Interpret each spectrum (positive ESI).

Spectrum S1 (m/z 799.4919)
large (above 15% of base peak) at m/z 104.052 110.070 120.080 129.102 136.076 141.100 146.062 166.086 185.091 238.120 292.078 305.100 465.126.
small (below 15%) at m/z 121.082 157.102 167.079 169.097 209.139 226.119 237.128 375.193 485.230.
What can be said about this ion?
Low-mass fragments fit 157.102 C12H13+, 136.076 C8H10NO+. Possible markers: 136.076 (tyrosine immonium). Eluted at 5.6 min.

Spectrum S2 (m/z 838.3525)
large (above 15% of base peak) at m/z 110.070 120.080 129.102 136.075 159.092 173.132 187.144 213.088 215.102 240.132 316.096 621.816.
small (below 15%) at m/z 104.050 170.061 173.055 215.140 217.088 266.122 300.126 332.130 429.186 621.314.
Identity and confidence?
Low-mass fragments fit 173.132 C13H17+, 104.050 C7H6N+. Eluted at 5.8 min.

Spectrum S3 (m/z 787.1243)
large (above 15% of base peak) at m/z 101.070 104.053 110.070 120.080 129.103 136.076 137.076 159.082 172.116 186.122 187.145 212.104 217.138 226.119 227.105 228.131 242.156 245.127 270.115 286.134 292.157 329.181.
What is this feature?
Low-mass fragments fit 136.076 C8H10NO+, 101.070 C4H9N2O+. Possible markers: 136.076 (tyrosine immonium). Eluted at 5.9 min.

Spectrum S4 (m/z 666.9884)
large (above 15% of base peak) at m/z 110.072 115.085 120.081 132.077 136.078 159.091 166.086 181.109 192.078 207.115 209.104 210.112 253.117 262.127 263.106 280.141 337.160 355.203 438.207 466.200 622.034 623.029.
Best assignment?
Low-mass fragments fit 115.085 C5H11N2O+. Eluted at 5.9 min.

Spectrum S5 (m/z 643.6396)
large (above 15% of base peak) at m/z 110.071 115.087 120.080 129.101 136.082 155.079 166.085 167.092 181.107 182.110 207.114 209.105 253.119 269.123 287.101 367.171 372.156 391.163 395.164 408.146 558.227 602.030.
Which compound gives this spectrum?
Low-mass fragments fit 115.087 C5H11N2O+. Eluted at 5.9 min.

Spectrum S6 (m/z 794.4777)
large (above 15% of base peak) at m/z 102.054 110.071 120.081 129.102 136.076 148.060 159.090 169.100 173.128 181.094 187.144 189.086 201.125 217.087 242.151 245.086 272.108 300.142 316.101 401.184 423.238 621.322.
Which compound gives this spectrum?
Low-mass fragments fit 102.054 C4H8NO2+. Eluted at 5.9 min.

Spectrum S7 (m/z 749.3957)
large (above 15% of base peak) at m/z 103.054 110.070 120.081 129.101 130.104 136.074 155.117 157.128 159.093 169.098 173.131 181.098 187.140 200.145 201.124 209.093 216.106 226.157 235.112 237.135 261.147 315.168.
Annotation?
Low-mass fragments fit 103.054 C8H7+. Eluted at 5.9 min.

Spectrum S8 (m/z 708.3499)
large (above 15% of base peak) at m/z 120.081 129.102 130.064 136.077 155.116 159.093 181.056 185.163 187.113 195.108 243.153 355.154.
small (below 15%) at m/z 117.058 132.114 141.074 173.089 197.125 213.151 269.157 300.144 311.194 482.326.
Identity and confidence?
Low-mass fragments fit 136.077 C8H10NO+, 130.064 C9H8N+. Possible markers: 136.077 (tyrosine immonium), 130.064 (indole methylene). Eluted at 6.0 min.

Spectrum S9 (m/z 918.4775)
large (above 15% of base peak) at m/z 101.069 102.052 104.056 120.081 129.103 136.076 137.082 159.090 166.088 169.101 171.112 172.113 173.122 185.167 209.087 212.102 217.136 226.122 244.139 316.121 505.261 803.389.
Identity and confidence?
Low-mass fragments fit 169.101 C13H13+. Eluted at 6.1 min.

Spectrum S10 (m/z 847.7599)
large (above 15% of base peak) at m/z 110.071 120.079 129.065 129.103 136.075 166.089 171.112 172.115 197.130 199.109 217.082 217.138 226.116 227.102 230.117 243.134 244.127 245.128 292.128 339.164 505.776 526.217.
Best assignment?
Unassigned. Eluted at 6.1 min.

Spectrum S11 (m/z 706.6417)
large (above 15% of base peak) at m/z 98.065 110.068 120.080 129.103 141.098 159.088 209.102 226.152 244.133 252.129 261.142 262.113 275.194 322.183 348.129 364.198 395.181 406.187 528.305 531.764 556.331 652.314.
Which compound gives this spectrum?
Unassigned. Eluted at 6.1 min.

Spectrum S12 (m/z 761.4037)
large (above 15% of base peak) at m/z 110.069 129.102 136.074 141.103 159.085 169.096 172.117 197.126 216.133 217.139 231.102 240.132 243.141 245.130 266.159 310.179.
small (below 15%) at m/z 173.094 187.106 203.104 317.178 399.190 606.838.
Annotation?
Low-mass fragments fit 141.103 C7H13N2O+. Eluted at 6.2 min.

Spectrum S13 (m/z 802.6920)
large (above 15% of base peak) at m/z 101.070 102.054 110.070 120.078 129.101 136.075 157.108 166.086 [C9H12NO2+] 169.099 [C13H13+] 173.128 185.130 186.123 201.122 223.154 [C10H23O5+] 227.108 [C15H15O2+] 233.151 [C15H21O2+] 237.127 [C17H17O+] 245.068 254.150 270.145 315.176 [C23H23O+] 706.425.
Best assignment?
Best ion formula, uncertain: C50H92NO6+. This scan alone may not settle the call. Estimated probability 0.75. Eluted at 6.4 min.

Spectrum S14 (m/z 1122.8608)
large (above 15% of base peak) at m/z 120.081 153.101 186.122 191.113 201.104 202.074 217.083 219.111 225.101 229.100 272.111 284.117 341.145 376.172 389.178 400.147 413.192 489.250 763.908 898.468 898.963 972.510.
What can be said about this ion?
Unassigned. Eluted at 6.4 min.

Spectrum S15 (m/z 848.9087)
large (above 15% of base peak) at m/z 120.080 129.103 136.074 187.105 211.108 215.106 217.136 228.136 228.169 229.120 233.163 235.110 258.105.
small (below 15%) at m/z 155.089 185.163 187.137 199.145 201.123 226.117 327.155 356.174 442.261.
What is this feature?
Not annotated. Eluted at 6.4 min.

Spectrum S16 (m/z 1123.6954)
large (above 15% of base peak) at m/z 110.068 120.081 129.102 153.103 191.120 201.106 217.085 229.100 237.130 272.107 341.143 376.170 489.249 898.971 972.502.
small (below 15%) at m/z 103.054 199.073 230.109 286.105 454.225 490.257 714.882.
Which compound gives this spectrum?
Low-mass fragments fit 153.103 C8H13N2O+, 103.054 C8H7+. Eluted at 6.4 min.

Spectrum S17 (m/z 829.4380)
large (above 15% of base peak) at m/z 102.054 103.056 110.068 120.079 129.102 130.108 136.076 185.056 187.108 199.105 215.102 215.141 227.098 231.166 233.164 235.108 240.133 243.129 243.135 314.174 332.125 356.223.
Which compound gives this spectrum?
Low-mass fragments fit 136.076 C8H10NO+, 102.054 C4H8NO2+. Possible markers: 136.076 (tyrosine immonium). Eluted at 6.4 min.

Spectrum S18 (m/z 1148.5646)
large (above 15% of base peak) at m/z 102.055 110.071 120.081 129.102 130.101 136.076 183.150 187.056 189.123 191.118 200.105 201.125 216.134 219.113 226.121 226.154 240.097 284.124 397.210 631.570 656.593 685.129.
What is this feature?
Low-mass fragments fit 136.076 C8H10NO+, 102.055 C4H8NO2+. Possible markers: 136.076 (tyrosine immonium). Eluted at 6.5 min.

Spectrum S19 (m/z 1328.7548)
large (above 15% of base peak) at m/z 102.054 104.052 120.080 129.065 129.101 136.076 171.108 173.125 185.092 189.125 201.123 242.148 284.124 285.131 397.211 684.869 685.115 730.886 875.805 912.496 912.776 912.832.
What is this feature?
Low-mass fragments fit 102.054 C4H8NO2+. Eluted at 6.5 min.

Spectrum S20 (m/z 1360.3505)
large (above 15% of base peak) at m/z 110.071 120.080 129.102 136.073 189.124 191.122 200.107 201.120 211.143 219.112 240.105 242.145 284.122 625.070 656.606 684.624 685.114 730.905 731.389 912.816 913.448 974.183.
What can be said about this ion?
Unknown. Eluted at 6.5 min.

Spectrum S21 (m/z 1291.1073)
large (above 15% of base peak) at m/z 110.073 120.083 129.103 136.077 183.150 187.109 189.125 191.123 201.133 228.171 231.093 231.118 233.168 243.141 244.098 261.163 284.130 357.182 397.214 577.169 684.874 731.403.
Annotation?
Not annotated. Eluted at 6.6 min.

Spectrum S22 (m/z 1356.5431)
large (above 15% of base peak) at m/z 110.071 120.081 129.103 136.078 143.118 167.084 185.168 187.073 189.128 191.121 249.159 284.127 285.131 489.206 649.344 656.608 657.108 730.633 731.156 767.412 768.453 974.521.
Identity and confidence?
Unassigned. Eluted at 6.6 min.

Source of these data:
Species: Homo sapiens
Acquired on: maXis
Study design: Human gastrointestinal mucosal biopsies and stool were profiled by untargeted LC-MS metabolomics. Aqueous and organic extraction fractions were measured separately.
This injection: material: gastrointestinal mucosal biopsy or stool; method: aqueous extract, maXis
Data set: Human dataset
